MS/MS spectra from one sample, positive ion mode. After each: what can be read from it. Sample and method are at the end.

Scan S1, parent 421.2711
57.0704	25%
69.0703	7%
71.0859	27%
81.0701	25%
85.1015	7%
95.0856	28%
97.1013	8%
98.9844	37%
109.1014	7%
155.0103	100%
Ion formula probably C21H42O6P+. Retention 7.5 min.
Assigned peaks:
- 57.0704: C4H9+
- 69.0703: C5H9+
- 71.0859: C5H11+
- 81.0701: C6H9+
- 85.1015: C6H13+
- 95.0856: C7H11+
- 97.1013: C7H13+
- 98.9844: H4O4P+
- 109.1014: C8H13+
- 155.0103: C3H8O5P+
Chance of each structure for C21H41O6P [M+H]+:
- CPA(18:0/0:0), CCCCCCCCCCCCCCCCCC(=O)OCC1COP(=O)(O)O1 0.41
- something else 0.59

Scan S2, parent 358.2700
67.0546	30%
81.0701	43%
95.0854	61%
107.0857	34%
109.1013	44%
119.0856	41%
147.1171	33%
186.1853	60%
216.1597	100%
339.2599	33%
Low-mass fragments fit 147.1171 C11H15+, 119.0856 C9H11+, 109.1013 C8H13+, 107.0857 C8H11+, 95.0854 C7H11+, 81.0701 C6H9+, 67.0546 C5H7+. Tentative formulas, best first: C18H36N3O4+, score 0.48. Retention 4.6 min.

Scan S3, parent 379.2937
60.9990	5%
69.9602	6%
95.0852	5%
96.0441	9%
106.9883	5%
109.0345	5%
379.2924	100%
Ion formula probably C20H40N2NaO3+. This ion alone may not settle the call. Retention 6.2 min.

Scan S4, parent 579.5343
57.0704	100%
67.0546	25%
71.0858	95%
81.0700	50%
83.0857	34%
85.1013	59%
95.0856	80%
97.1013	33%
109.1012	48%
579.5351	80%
C37H71O4+; most likely C37H72O5 as [M+H-H2O]+. No structure assigned. Likely class: Glycerolipids. Retention 10.2 min.
Assigned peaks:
- 57.0704: C4H9+
- 67.0546: C5H7+
- 71.0858: C5H11+
- 81.0700: C6H9+
- 83.0857: C6H11+
- 85.1013: C6H13+
- 95.0856: C7H11+
- 97.1013: C7H13+
- 109.1012: C8H13+
- 579.5351: C37H71O4+ precursor

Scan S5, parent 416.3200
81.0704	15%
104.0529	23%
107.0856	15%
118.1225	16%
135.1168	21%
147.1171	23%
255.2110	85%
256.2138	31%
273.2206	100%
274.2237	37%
Low-mass fragments fit 147.1171 C11H15+, 135.1168 C10H15+, 118.1225 C6H16NO+, 107.0856 C8H11+, 81.0704 C6H9+. Retention 6.5 min.

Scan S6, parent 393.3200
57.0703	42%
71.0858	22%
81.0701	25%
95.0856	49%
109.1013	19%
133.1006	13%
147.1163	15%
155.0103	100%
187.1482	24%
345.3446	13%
Low-mass fragments fit 147.1163 C11H15+, 133.1006 C10H13+, 109.1013 C8H13+, 95.0856 C7H11+, 81.0701 C6H9+, 71.0858 C5H11+, 57.0703 C4H9+. Retention 6.7 min.

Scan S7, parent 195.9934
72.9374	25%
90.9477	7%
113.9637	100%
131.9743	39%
Reads as inorganic or metal-containing ion. Retention 12.1 min.

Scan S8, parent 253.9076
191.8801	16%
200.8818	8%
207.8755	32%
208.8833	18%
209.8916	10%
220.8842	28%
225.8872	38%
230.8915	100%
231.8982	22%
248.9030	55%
Reads as inorganic or metal-containing ion. Retention 12.1 min.

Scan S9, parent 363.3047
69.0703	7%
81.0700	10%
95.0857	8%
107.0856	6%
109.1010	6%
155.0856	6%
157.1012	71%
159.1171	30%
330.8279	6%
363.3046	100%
Ion formula probably C27H39+. The call may need more than this one scan. Retention 9.4 min.
Assigned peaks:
- 69.0703: C5H9+
- 81.0700: C6H9+
- 95.0857: C7H11+
- 107.0856: C8H11+
- 109.1010: C8H13+
- 155.0856: C12H11+
- 157.1012: C12H13+
- 159.1171: C12H15+
- 363.3046: C27H39+ precursor
Chance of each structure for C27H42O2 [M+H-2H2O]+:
- CC(C)=CCCC(C)C1CCC2C3=CC=C4CC(O)CC(O)C4(C)C3CCC21C 0.11
- CC(C)=CCCC(C)C1CCC2C(C=CC3=C(C)C(O)CC(O)C3)=CCCC21C 0.04
- something else 0.85

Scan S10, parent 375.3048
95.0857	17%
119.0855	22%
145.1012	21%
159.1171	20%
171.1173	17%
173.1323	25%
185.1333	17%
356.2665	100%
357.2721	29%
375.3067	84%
Composition C28H39+; not identified further. This ion alone may not settle the call. Retention 5.0 min.
Assigned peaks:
- 95.0857: C7H11+
- 119.0855: C9H11+
- 145.1012: C11H13+
- 159.1171: C12H15+
- 171.1173: C13H15+
- 173.1323: C13H17+
- 185.1333: C14H17+
- 375.3067: C28H39+ precursor

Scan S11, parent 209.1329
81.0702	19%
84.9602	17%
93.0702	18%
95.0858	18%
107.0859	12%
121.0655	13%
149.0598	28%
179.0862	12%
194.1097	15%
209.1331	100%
Ion formula probably C16H17+. Retention 4.6 min.

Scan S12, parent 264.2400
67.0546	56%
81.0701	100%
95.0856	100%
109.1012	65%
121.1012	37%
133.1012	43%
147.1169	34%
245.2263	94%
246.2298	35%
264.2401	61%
Ion formula probably C18H31O+. The selected precursor is its M+1 isotope peak. Retention 7.6 min.

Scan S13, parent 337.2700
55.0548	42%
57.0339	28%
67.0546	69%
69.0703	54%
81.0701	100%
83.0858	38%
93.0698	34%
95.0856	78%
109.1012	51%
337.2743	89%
Low-mass fragments fit 109.1012 C8H13+, 95.0856 C7H11+, 93.0698 C7H9+, 83.0858 C6H11+, 81.0701 C6H9+, 69.0703 C5H9+, 67.0546 C5H7+, 57.0339 C3H5O+, 55.0548 C4H7+. Retention 6.0 min.

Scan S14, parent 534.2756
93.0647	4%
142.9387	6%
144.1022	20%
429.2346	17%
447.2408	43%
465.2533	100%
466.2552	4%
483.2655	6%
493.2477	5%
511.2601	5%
Low-mass fragments fit 144.1022 C7H14NO2+. Tentative formulas, best first: C29H41N3NaO3S+, score 0.09. Retention 4.7 min.

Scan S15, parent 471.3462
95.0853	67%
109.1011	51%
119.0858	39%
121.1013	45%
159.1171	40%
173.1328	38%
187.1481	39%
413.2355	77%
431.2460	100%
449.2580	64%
C30H47O4+; most likely C30H46O4 as [M+H]+. No structure assigned. Retention 5.3 min.
Assigned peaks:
- 95.0853: C7H11+
- 109.1011: C8H13+
- 119.0858: C9H11+
- 121.1013: C9H13+
- 159.1171: C12H15+
- 173.1328: C13H17+
- 187.1481: C14H19+
Chance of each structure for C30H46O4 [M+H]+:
- enoxolone, CC1(C(=O)O)CCC2(C)CCC3(C)C(=CC(=O)C4C5(C)CCC(O)C(C)(C)C5CCC43C)C2C1 0.15
- CC1(C)CCC2(C=O)CCC3(C)C(=CCC4C5(C)CC(O)C(O)C(C)(C=O)C5CCC43C)C2C1 0.05
- 11-Keto-beta-boswellic acid, CC1CCC2(C)CCC3(C)C(=CC(=O)C4C5(C)CCC(O)C(C)(C(=O)O)C5CCC43C)C2C1C 0.05
- Lippiolidolic acid, C=C(C)C1OC(=O)CC2(C)CCC3(C)C(CCC4C(C)(CCC(=O)O)C(C(=C)C)CCC43C)C12 0.04
- something else 0.71

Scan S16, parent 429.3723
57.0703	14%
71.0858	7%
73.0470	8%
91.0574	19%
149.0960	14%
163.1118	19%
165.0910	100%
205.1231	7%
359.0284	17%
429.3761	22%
Ion formula probably C29H49O2+. Retention 9.7 min.
Assigned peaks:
- 57.0703: C4H9+
- 71.0858: C5H11+
- 149.0960: C10H13O+
- 163.1118: C11H15O+
- 165.0910: C10H13O2+
- 205.1231: C13H17O2+
- 429.3761: C29H49O2+ precursor
Chance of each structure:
- Cc1c(C)c2c(c(C)c1O)C=CC(C)(CCCC(C)CCCC(C)CCCC(C)C)O2 as [M+H]+ 0.14
- Cc1c(C)c2c(c(C)c1O)CCC(C)(CCCC(C)CCCC(C)CCCC(C)(C)O)O2 as [M+H-H2O]+ 0.09
- something else 0.77

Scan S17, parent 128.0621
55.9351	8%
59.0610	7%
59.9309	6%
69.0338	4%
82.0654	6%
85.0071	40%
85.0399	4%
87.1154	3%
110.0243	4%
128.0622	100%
Unknown. Retention 8.1 min.

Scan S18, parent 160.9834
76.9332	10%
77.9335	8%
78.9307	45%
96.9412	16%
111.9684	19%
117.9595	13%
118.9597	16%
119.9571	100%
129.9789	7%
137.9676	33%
Reads as inorganic or metal-containing ion. Retention 11.9 min.

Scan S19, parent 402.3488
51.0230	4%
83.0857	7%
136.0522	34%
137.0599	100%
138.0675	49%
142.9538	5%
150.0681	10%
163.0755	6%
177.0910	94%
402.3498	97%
Low-mass fragments fit 83.0857 C6H11+. Tentative formulas, best first: C23H49NO2P+, score 0.11. Retention 9.7 min.

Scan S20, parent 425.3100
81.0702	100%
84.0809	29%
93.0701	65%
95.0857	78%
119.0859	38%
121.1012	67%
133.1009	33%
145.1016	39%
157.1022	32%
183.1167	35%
Low-mass fragments fit 145.1016 C11H13+, 133.1009 C10H13+, 121.1012 C9H13+, 119.0859 C9H11+, 95.0857 C7H11+, 93.0701 C7H9+, 84.0809 C5H10N+, 81.0702 C6H9+. Retention 4.1 min.

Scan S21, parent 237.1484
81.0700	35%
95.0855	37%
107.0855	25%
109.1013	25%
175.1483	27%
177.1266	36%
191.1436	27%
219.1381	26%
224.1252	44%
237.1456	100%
Neutral losses: H2O to 219.1381, CH2O2 to 191.1436, C2H4O2 to 177.1266. Low-mass fragments fit 109.1013 C8H13+, 107.0855 C8H11+, 95.0855 C7H11+, 81.0700 C6H9+. Retention 4.5 min.

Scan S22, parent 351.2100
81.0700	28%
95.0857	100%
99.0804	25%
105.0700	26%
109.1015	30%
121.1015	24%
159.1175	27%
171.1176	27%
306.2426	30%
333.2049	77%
Low-mass fragments fit 171.1176 C13H15+, 159.1175 C12H15+, 121.1015 C9H13+, 109.1015 C8H13+, 105.0700 C8H9+, 99.0804 C6H11O+, 95.0857 C7H11+, 81.0700 C6H9+. Retention 4.6 min.

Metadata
Sample origin: Mus musculus
Mass spectrometer: Q Exactive
Sample metadata: latitude and longitude as deposited: 42.06 N, 87.67 W; method: C18 reverse phase, positive mode, Q Exactive; extract: methanol-water (1:1); treatment: BBS (control); strain: C57BL/6N; sleep: ad libitum; time: pre sleep deprivation; material: stool
Study: ONR Primary - Stool
Repository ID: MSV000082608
